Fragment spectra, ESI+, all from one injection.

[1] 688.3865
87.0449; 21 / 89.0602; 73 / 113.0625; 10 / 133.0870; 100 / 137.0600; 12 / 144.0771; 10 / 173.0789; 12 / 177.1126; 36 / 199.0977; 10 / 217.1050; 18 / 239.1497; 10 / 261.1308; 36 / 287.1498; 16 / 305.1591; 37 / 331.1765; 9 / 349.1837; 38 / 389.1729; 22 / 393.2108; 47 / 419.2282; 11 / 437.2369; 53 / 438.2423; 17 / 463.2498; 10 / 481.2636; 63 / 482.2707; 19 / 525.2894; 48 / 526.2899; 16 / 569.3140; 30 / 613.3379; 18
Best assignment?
Low-mass fragments fit 144.0771 C5H10N3O2+, 133.0870 C6H13O3+, 89.0602 C4H9O2+, 87.0449 C4H7O2+. Possible markers: 133.0870 (polyethylene glycol unit), 89.0602 (polyethylene glycol unit). No formula scored well. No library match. tR 4.0 min.

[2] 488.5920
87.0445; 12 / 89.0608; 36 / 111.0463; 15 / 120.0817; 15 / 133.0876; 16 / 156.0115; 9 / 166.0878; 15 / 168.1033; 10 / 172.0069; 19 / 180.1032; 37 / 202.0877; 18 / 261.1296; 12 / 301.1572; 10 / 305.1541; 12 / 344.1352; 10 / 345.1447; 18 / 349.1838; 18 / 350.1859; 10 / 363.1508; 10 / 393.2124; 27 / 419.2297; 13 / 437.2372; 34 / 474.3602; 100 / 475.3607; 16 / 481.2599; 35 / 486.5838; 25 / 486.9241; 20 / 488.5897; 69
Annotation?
Low-mass fragments fit 133.0876 C6H13O3+, 120.0817 C8H10N+, 89.0608 C4H9O2+, 87.0445 C4H7O2+. Possible markers: 133.0876 (polyethylene glycol unit), 89.0608 (polyethylene glycol unit). No formula scored well. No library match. tR 4.0 min.

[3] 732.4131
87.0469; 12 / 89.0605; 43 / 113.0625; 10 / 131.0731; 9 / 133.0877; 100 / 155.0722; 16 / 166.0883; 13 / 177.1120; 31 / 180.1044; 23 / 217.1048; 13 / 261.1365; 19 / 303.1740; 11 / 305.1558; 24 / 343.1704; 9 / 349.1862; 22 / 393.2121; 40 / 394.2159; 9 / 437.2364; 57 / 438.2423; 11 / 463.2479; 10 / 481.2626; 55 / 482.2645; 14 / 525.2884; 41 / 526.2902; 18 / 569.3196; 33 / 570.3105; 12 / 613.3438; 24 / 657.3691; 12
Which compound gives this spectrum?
Low-mass fragments fit 89.0605 C4H9O2+. Possible markers: 89.0605 (polyethylene glycol unit). No formula scored well. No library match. tR 4.0 min.

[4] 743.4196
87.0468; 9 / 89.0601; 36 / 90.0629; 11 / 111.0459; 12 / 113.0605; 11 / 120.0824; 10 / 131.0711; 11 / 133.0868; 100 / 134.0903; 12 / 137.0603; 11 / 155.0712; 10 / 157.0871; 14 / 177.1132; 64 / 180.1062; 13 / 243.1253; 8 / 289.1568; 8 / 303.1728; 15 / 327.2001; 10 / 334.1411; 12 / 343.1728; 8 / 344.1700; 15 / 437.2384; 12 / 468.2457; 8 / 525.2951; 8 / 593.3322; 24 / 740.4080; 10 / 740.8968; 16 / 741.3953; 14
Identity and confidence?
Low-mass fragments fit 157.0871 C8H13O3+, 133.0868 C6H13O3+, 120.0824 C8H10N+, 113.0605 C6H9O2+, 89.0601 C4H9O2+. Possible markers: 133.0868 (polyethylene glycol unit), 89.0601 (polyethylene glycol unit). No formula scored well. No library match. tR 4.1 min.

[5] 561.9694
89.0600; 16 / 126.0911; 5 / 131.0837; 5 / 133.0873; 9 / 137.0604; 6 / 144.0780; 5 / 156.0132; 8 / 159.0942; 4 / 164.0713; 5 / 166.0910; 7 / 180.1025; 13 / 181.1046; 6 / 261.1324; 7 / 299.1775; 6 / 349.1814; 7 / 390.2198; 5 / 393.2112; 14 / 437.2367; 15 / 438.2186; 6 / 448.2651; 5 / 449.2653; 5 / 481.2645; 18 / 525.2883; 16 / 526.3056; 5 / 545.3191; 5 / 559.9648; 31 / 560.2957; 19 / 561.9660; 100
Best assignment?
Low-mass fragments fit 133.0873 C6H13O3+, 89.0600 C4H9O2+. Possible markers: 133.0873 (polyethylene glycol unit), 89.0600 (polyethylene glycol unit). No formula scored well. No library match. tR 4.1 min.

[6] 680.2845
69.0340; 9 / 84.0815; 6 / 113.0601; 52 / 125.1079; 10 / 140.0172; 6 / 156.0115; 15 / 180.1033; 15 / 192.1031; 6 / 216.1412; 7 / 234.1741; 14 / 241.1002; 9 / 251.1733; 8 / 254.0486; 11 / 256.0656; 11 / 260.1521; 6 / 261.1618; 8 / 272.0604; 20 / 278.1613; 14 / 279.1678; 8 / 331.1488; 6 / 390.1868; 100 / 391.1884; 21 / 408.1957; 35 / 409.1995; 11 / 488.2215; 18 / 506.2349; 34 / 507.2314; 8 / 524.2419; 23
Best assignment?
Low-mass fragments fit 125.1079 C7H13N2+, 84.0815 C5H10N+. No formula scored well. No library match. tR 4.2 min.

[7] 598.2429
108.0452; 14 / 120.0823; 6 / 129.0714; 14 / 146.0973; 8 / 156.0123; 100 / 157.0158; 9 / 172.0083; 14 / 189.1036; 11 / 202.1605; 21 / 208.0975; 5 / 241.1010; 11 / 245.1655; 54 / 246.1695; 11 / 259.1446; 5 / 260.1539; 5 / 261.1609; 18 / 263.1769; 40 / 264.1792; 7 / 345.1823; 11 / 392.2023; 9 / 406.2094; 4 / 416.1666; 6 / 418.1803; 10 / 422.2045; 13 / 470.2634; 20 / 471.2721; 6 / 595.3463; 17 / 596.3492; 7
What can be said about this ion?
Precursor loses C6H12O6 to 418.1803. Low-mass fragments fit 146.0973 C10H12N+, 129.0714 C10H9+, 120.0823 C8H10N+, 108.0452 C6H6NO+. No formula scored well. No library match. tR 4.2 min.

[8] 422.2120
86.0975; 11 [C5H12N+] / 94.0663; 13 [C6H8N+] / 111.0309; 9 / 120.0822; 14 [C8H10N+] / 122.0608; 61 [C7H8NO+] / 123.0677; 9 / 124.0761; 5 [C7H10NO+] / 129.0715; 11 [C10H9+] / 138.0559; 91 [C7H8NO2+] / 139.0585; 8 / 146.0974; 13 [C10H12N+] / 157.1003; 6 / 164.1074; 11 [C10H14NO+] / 166.0853; 7 / 180.1015; 8 / 186.0227; 100 [C7H8NO3S+] / 187.0240; 13 / 202.1594; 22 [C14H20N+] / 220.1709; 13 [C14H22NO+] / 237.1975; 88 [C14H25N2O+] / 238.2014; 22 / 250.0929; 9 / 295.1460; 11 [C18H19N2O2+] / 299.1759; 8 [C18H23N2O2+] / 300.1822; 51 / 301.1856; 9 / 343.1702; 7 [C16H27N2O4S+] / 422.2123; 12 [C21H32N3O4S+ precursor]
Which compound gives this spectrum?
Tentative composition C21H32N3O4S+. Likely class: Benzene and substituted derivatives. tR 4.3 min.
Ranked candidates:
CNc1cc(S(=O)(=O)N(CCC(N)Cc2ccccc2O)CC(C)C)ccc1O as [M+H]+ (0.16)
N-[5-(diethylsulfamoyl)-2-methoxyphenyl]-2-phenylbutanamide, CCC(C(=O)Nc1cc(S(=O)(=O)N(CC)CC)ccc1OC)c1ccccc1 as [M+NH4]+ (0.08)
CNc1cc(S(=O)(=O)N(CC(C)C)CC(O)C(N)Cc2ccccc2)ccc1O as [M+H]+ (0.08)
other (0.68)

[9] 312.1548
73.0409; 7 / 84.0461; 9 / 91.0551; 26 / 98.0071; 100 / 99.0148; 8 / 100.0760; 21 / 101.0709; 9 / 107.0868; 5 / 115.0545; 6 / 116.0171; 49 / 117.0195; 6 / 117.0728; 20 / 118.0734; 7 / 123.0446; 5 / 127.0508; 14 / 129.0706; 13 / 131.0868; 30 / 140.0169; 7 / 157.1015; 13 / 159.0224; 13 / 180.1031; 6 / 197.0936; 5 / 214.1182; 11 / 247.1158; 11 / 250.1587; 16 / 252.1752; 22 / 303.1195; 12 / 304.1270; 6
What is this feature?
Low-mass fragments fit 157.1015 C12H13+, 131.0868 C10H11+, 129.0706 C10H9+, 127.0508 C5H7N2O2+, 115.0545 C9H7+, 107.0868 C8H11+, 101.0709 C4H9N2O+, 91.0551 C7H7+, 73.0409 C2H5N2O+. Possible markers: 91.0551 (benzyl or tropylium). No formula scored well. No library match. tR 4.3 min.

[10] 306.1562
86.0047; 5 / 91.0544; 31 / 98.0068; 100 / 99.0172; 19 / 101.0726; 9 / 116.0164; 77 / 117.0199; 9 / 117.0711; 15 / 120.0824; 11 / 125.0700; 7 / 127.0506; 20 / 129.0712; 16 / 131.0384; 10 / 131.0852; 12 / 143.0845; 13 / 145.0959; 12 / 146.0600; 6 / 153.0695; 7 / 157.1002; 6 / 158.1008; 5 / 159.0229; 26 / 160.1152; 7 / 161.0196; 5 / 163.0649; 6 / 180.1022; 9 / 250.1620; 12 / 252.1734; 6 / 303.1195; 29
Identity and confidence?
Low-mass fragments fit 127.0506 C5H7N2O2+, 91.0544 C7H7+. Possible markers: 91.0544 (benzyl or tropylium). Candidate ion formulas, none certain: C14H28NO2S2+ (score 0.17, explains 47%). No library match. tR 4.3 min.

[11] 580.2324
69.0345; 11 [C4H5O+] / 108.0462; 5 / 113.0606; 29 [C6H9O2+] / 124.0400; 5 [C6H6NO2+] / 129.0708; 9 [C10H9+] / 156.0121; 12 [C6H6NO2S+] / 172.0077; 53 [C6H6NO3S+] / 180.1025; 6 [C10H14NO2+] / 202.1602; 55 [C14H20N+] / 203.1628; 8 / 218.1551; 12 [C14H20NO+] / 236.1661; 18 [C14H22NO2+] / 245.1667; 4 [C15H21N2O+] / 253.1909; 7 [C14H25N2O2+] / 257.0980; 12 / 279.1715; 7 [C15H23N2O3+] / 334.1305; 34 / 335.1341; 6 / 389.2082; 22 / 390.2141; 5 / 407.2192; 100 / 408.2224; 23 / 409.2269; 5 / 424.1924; 40 [C20H30N3O5S+] / 425.1951; 10 / 541.1745; 6 / 559.1863; 8 / 578.2168; 13
What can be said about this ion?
Tentative composition C27H38N3O9S+. tR 4.3 min.

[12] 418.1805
86.0958; 6 / 92.0506; 28 [C6H6N+] / 108.0452; 51 [C6H6NO+] / 108.0819; 7 [C7H10N+] / 109.0490; 13 / 120.0817; 14 [C8H10N+] / 126.0886; 7 / 129.0703; 27 [C10H9+] / 131.0839; 6 / 146.0611; 7 [C9H8NO+] / 156.0119; 100 [C6H6NO2S+] / 157.0159; 13 / 158.0078; 7 / 162.0918; 7 [C10H12NO+] / 166.0854; 11 / 168.1018; 8 [C9H14NO2+] / 172.0777; 9 / 180.1054; 10 [C7H18NO2S+] / 189.1019; 8 / 202.1606; 13 [C14H20N+] / 206.0856; 6 [C8H16NO3S+] / 245.1674; 6 [C15H21N2O+] / 263.1747; 7 / 290.1045; 33 / 291.1048; 15 / 294.1308; 6 / 343.1647; 6 / 416.3562; 16
Which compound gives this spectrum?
[M+H]+ of C21H27N3O4S; best candidate, uncertain: CC(C)CN(CC1OC(=O)NC1Cc1ccccc1)S(=O)(=O)c1ccc(N)cc1. Likely class: Benzene and substituted derivatives. tR 4.3 min.
Ranked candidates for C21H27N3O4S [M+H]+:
CC(C)CN(CC1OC(=O)NC1Cc1ccccc1)S(=O)(=O)c1ccc(N)cc1 (0.54)
CC(C)CN(CC(O)C(Cc1ccccc1)N=C=O)S(=O)(=O)c1ccc(N)cc1 (0.07)
other (0.39)

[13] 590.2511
108.0447; 3 [C6H6NO+] / 156.0118; 19 [C6H6NO2S+] / 180.1023; 4 [C10H14NO2+] / 241.1036; 3 / 245.1656; 5 [C15H21N2O+] / 266.0988; 10 / 308.1443; 8 / 343.1663; 16 / 344.1732; 12 / 392.1985; 3 / 396.1616; 5 / 397.1588; 3 / 414.1825; 63 / 415.1856; 11 / 416.1766; 3 [C19H30NO7S+] / 420.1923; 3 / 431.1815; 3 / 438.2098; 4 / 440.1624; 4 / 456.2176; 52 / 457.2231; 12 / 458.1692; 4 / 466.2326; 4 [C24H33N3NaO5+] / 468.2486; 3 [C24H35N3NaO5+] / 482.2000; 4 / 587.2221; 57 / 588.2205; 29 / 590.2504; 100 [C27H41N3NaO8S+ precursor]
Annotation?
Tentative composition C27H41N3NaO8S+. Likely class: Benzene and substituted derivatives. This ion alone may not settle the call. tR 4.4 min.

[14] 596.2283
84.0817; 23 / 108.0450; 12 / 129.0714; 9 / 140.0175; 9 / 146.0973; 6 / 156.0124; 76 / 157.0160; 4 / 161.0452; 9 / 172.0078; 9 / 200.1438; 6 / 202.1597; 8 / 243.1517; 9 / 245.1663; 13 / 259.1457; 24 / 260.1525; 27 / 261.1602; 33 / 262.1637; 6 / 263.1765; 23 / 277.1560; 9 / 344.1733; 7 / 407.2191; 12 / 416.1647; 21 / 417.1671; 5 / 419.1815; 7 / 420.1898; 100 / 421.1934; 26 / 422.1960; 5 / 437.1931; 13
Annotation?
Precursor loses C6H12O6 to 416.1647. Low-mass fragments fit 146.0973 C10H12N+, 129.0714 C10H9+, 84.0817 C5H10N+. Possible markers: 84.0817 (lysine or pipecolate immonium). No formula scored well. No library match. tR 4.4 min.

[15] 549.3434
299.1765; 100 [C18H23N2O2+] / 300.1832; 69 [C18H24N2O2+•] / 301.1883; 16 / 422.2454; 5 [C25H32N3O3+] / 423.2515; 5 / 424.2602; 12 [C25H34N3O3+] / 425.2669; 13 [C25H35N3O3+•] / 426.2736; 7 / 547.3277; 11 / 549.3434; 22 [C32H45N4O4+ precursor]
What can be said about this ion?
C32H45N4O4+; most likely C32H44N4O4 as [M+H]+. No structure assigned. Likely class: Tetrapyrroles and derivatives. A better scan would help confirm this. tR 4.5 min.

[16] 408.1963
84.0812; 7 [C5H10N+] / 92.0503; 7 [C6H6N+] / 98.0070; 5 [C4H4NS+] / 108.0454; 22 [C6H6NO+] / 108.0831; 4 / 125.1082; 44 [C7H13N2+] / 126.0946; 4 / 126.1111; 5 / 140.0165; 10 [C6H6NOS+] / 145.0655; 7 [C10H9O+] / 146.0982; 11 [C10H12N+] / 147.0822; 4 [C10H11O+] / 156.0126; 100 [C6H6NO2S+] / 157.0150; 8 / 174.1295; 5 [C12H16N+] / 176.1445; 5 [C12H18N+] / 217.1501; 5 / 218.1526; 6 / 234.1711; 10 [C11H24NO4+] / 239.0898; 4 / 241.1019; 8 / 390.1859; 19 [C20H28N3O3S+] / 408.1936; 8 [C20H30N3O4S+ precursor]
Best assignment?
Tentatively CC(C)(O)CN(CC(O)C(N)Cc1ccccc1)S(=O)(=O)c1ccc(N)cc1 or a related isomer (C20H29N3O4S, [M+H]+). Likely class: Benzene and substituted derivatives. tR 4.5 min.
Ranked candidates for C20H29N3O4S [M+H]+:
CC(C)(O)CN(CC(O)C(N)Cc1ccccc1)S(=O)(=O)c1ccc(N)cc1 (0.36)
other (0.64)

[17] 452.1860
108.0439; 15 / 120.0820; 27 [C8H10N+] / 124.0421; 9 / 129.0703; 15 [C10H9+] / 136.0755; 6 [C8H10NO+] / 146.0981; 9 [C10H12N+] / 156.0119; 49 [C6H6NO2S+] / 157.0144; 5 / 162.0925; 8 [C10H12NO+] / 172.0071; 24 [C6H6NO3S+] / 202.1604; 100 [C14H20N+] / 203.1632; 20 / 206.1183; 56 [C12H16NO2+] / 207.1227; 9 / 241.1036; 5 [C19H13+] / 261.1966; 6 [C16H25N2O+] / 279.2074; 32 [C16H27N2O2+] / 432.1961; 5
Best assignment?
Tentative composition C21H30N3O6S+. A better scan would help confirm this. tR 4.6 min.

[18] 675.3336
98.0066; 5 [C4H4NS+] / 100.0767; 28 [C5H10NO+] / 113.0600; 7 [C6H9O2+] / 139.0873; 6 [C7H11N2O+] / 151.0875; 12 [C8H11N2O+] / 153.0663; 5 [C7H9N2O2+] / 160.1121; 4 [C11H14N+] / 169.0963; 6 / 192.1016; 6 / 196.1093; 26 [C9H14N3O2+] / 266.1504; 29 [C13H20N3O3+] / 267.1531; 4 / 349.1716; 5 / 393.1665; 7 [C23H25N2O2S+] / 408.1975; 5 / 447.2797; 6 / 473.2568; 10 / 506.2328; 13 / 544.2737; 6 / 588.2647; 100 [C32H38N5O4S+] / 589.2675; 45 / 590.2686; 13 / 675.3326; 90 [C36H47N6O5S+ precursor]
Identity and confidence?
Tentative composition C36H47N6O5S+. tR 4.6 min.
Ranked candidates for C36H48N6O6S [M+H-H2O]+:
O=C(NC(CCC(Cc1ccccc1)NC(=O)C(CCN1CCOCC1)NC(=O)N1CCOCC1)Cc1ccccc1)OCc1cncs1 (0.30)
other (0.70)

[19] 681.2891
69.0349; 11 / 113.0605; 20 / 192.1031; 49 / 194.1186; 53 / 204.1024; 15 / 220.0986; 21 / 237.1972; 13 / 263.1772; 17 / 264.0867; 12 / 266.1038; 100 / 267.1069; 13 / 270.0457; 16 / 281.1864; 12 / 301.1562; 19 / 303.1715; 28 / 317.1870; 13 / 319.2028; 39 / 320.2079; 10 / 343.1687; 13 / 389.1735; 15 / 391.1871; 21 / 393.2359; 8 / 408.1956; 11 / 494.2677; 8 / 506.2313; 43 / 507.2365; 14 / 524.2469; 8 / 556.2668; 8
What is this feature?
Low-mass fragments fit 113.0605 C6H9O2+, 69.0349 C4H5O+. No formula scored well. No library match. tR 4.6 min.

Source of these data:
Sample origin: Homo sapiens
Mass spectrometer: maXis
Preparation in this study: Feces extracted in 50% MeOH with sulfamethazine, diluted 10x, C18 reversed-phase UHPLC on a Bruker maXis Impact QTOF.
Method: C18 RP-UHPLC, Bruker maXis Impact
Clinical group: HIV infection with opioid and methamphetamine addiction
Treatment: no buffer
Material: feces
Extract: 50% methanol
Title: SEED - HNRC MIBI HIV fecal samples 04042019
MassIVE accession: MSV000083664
